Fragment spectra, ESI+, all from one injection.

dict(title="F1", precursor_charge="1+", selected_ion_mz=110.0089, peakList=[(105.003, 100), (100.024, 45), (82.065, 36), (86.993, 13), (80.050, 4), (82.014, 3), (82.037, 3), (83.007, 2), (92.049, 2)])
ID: Reads as magnesium adduct ion (MgC3H4NO2+). (p = 0.96). Retention time: 80 s.

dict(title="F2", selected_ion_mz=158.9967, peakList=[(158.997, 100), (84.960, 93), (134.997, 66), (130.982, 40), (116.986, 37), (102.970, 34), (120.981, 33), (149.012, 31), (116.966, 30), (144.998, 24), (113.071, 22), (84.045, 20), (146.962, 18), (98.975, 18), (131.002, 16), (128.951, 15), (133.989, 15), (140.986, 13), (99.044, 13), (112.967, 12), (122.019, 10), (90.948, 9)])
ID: Reads as calcium adduct ion (CaC4H7O4+). (p = 0.70). Retention time: 82 s.

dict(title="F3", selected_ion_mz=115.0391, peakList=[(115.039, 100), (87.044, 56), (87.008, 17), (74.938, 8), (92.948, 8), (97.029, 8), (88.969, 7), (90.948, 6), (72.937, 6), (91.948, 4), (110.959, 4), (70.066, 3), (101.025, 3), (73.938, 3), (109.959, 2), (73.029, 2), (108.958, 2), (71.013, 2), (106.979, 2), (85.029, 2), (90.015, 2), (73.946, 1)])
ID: Ion C5H7O3+, likely [M+H]+ of C5H6O3; structure open. (p = 0.86). Retention time: 79 s.
Ranked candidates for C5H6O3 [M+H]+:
4-hydroxy-2,3-dihydropyran-6-one, O=C1C=C(O)CCO1 (12%)
2,3-dihydro-1,4-dioxepin-5-one, O=C1C=COCCO1 (6%)
CC1=C(O)C(=O)CO1 (5%)
something else (77%)
Peaks:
115.039 C5H7O3+ precursor
97.029 C5H5O2+ (H2O lost)
87.044 C4H7O2+ (CO lost)
87.008 C3H3O3+ (C2H4 lost)

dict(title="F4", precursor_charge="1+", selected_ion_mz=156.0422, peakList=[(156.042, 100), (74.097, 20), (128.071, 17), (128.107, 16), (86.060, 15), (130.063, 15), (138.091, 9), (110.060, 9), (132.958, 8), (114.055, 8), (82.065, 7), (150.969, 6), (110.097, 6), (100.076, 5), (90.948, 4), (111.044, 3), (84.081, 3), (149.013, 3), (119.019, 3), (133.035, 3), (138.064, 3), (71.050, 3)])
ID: Ion formula probably C5H11KNO2+. This ion alone may not settle the call. Retention time: 80 s.

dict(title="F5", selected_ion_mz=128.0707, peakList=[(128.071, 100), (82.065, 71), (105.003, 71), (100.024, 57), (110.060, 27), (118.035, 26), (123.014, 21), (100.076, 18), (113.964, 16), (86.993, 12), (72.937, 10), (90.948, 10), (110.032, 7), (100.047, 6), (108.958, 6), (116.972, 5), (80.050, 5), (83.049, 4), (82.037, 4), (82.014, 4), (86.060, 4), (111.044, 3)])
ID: The ion is C6H10NO2+. Retention time: 78 s.

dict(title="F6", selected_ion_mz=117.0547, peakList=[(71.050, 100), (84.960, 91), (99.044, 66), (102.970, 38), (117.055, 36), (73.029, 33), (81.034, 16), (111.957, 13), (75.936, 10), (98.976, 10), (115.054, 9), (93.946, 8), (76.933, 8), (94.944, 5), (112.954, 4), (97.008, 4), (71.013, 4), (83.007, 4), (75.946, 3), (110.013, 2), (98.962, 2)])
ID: The ion is C5H9O3+. A better scan would help confirm this. (p = 0.91). Retention time: 79 s.
Peaks:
117.055 C5H9O3+ precursor
99.044 C5H7O2+ (H2O lost)
81.034 C5H5O+ (2 H2O lost)
73.029 C3H5O2+ (C2H4O lost)
71.050 C4H7O+ (CH2O2 lost)
71.013 C3H3O2+ (C2H6O lost)

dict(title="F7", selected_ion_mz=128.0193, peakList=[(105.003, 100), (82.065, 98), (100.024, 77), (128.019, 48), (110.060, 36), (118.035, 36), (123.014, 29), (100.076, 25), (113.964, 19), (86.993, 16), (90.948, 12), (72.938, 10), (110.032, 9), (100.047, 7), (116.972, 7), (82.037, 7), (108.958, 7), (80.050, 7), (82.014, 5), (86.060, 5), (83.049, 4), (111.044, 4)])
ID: Reads as magnesium adduct ion (MgC3H6NO3+). (p = 0.67). Retention time: 78 s.

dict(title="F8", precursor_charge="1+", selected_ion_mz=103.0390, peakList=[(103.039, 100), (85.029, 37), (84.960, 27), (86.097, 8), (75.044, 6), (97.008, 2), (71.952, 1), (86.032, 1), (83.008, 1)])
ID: Precursor loses H2O to 85.029, CO to 75.044. Fragments with one fitting formula: 85.029 C4H5O2+, 75.044 C3H7O2+. Formula: undetermined. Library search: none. Retention time: 79 s.

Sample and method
Species named by the depositors: Solanum lycopersicum
Instrument: Q Exactive
Extract: methanol-water (1:1)
Method: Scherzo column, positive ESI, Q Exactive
Material: soil
Data set: Tomato Endophyte Positive Mode
Tags: Tomato, Endophyte
Repository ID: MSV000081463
